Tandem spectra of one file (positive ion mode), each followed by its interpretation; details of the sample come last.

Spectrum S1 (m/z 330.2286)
strong (>30%): 149.0586 [C9H9O2+] 209.1159 295.1883 [C17H27O4+ (H2O + NH3 lost)]
medium (5-30%): 105.0327 [C7H5O+] 210.1159 296.1894 150.0654 293.1744 125.0619 295.1307 275.1615 155.1055 [C9H15O2+] 290.0735 297.1916
Result: Ion formula probably C17H32NO5+. This scan alone may not settle the call. Confidence 0.78. It comes off at 3.8 min.

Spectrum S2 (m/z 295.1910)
strong (>30%): 209.1158 [C12H17O3+ (C5H10O lost)] 277.1781 [C17H25O3+ (H2O lost)]
medium (5-30%): 211.0722 127.1095 [C8H15O+] 191.1057 [C12H15O2+] 293.1698 293.1338 210.1185 165.1228 119.0836 [C9H11+] 155.1057 [C9H15O2+] 123.0755 275.1932 293.2094
Result: Ion formula probably C17H27O4+. Confidence 0.57. It comes off at 3.8 min.

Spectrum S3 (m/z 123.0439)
strong (>30%): 123.0428 [C7H7O2+ precursor] 105.0330 [C7H5O+ (H2O lost)]
weak (<5%): 106.0355 105.1021 104.9961 121.0254 121.0998
Result: Likely formula C7H6O2 ([M+H]+, ion C7H7O2+). This scan alone may not settle the call. Confidence 0.81. It comes off at 3.8 min.

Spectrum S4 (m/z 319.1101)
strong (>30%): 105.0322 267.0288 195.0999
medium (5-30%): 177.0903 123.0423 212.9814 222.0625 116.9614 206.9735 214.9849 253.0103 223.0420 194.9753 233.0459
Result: Likely calcium adduct ion: CaC12H24N2O3Cl+. Confidence 0.54. It comes off at 3.9 min.

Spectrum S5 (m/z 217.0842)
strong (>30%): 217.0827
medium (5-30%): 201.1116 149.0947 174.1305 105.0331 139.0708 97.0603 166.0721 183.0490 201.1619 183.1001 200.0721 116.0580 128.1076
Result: Composition C11H14NaO3+; not identified further. Another ion of the same compound would help confirm this. It comes off at 3.9 min.

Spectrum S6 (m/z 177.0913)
strong (>30%): 177.0904 [C11H13O2+ precursor] 105.0321 [C7H5O+ (C4H8O lost)]
medium (5-30%): 165.0412 123.0437 [C7H7O2+ (C4H6 lost)] 124.0459 129.0195 175.1473 170.0463 147.0337 141.0874 97.0643 [C6H9O+ (C5H4O lost)] 105.0613
weak (<5%): 156.0514 90.0220
Result: Ion formula probably C11H13O2+. This scan alone may not settle the call. Confidence 0.61. It comes off at 3.9 min.

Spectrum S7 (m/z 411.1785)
strong (>30%): 217.0829
medium (5-30%): 223.0788 218.0853 311.1214 [C17H20NaO4+]
weak (<5%): 178.9997 105.0330 232.0830 312.1262 224.0790 219.0898 373.2206 214.0742 409.2552 269.0701
Result: Ion formula probably C22H28NaO6+. Confidence 0.69. It comes off at 3.9 min.

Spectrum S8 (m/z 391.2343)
strong (>30%): 373.2213 [C19H33O7+ (H2O lost)] 245.1351 [C12H21O5+]
medium (5-30%): 374.2228 231.1203 [C11H19O5+] 355.2097 [C19H31O6+ (2 H2O lost)] 283.1489 356.2129 125.0967 [C8H13O+] 157.0872 217.0800 217.1442 [C11H21O4+] 227.1239 [C12H19O4+] 389.1891 213.1105 [C11H17O4+]
Result: Ion formula probably C19H35O8+. It comes off at 3.9 min.

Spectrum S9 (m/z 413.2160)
strong (>30%): 217.0824 413.2130 [C19H34NaO8+ precursor]
medium (5-30%): 218.0857 105.0319 305.0621 411.1721 181.0500 [C9H9O4+] 125.0930 [C6H14NaO+] 143.1050 [C8H15O2+] 219.1392 [C14H19O2+] 359.1077 379.1979 153.1247 361.2419
Result: Ion formula probably C19H34NaO8+. It comes off at 3.9 min.

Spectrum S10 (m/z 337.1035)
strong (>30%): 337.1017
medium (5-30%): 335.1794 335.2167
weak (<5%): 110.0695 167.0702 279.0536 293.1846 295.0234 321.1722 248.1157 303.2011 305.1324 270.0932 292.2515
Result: Ion formula probably C18H18NaO5+. Another ion of the same compound would help confirm this. It comes off at 3.9 min.

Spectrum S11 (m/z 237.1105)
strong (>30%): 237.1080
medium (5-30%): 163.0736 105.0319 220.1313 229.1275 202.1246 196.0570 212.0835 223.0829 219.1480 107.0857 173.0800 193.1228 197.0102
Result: Ion formula probably C13H17O4+. This scan alone may not settle the call. It comes off at 3.9 min.

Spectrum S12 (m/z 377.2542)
strong (>30%): 359.2419 [C19H35O6+ (H2O lost)] 217.1424 [C11H21O4+]
medium (5-30%): 185.1116 360.2426 125.0948 [C8H13O+] 143.1040 [C8H15O2+] 199.1292 361.2583 191.1085 162.0689 208.1068 293.0542 271.1234 123.0791 [C8H11O+]
Result: Ion formula probably C19H37O7+. It comes off at 3.9 min.

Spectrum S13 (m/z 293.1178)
strong (>30%): 251.1054 [C17H15O2+ (C2H2O lost)]
medium (5-30%): 146.0708 107.0488 [C7H7O+] 145.0607 252.1091 115.0533 [C9H7+] 201.1107 267.0337 129.0528 [C6H9O3+] 277.2199 113.0492 275.1153 209.1180 197.0604 [C13H9O2+ (C6H8O lost)]
Result: Ion formula probably C19H17O3+. Confidence 0.86. It comes off at 4.0 min.

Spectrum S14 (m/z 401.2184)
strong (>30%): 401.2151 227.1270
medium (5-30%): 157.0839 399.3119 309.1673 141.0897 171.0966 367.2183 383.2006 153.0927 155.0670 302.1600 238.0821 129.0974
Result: Ion formula probably C20H33O8+. Another ion of the same compound would help confirm this. It comes off at 4.0 min.

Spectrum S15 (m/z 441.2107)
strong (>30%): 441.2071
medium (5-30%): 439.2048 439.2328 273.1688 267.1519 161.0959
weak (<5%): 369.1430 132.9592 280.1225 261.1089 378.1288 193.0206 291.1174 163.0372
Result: Ion formula probably C20H34NaO9+. Another ion of the same compound would help confirm this. It comes off at 4.0 min.

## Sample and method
Source: Homo sapiens
Instrument: maXis
Material: skin swab
Study: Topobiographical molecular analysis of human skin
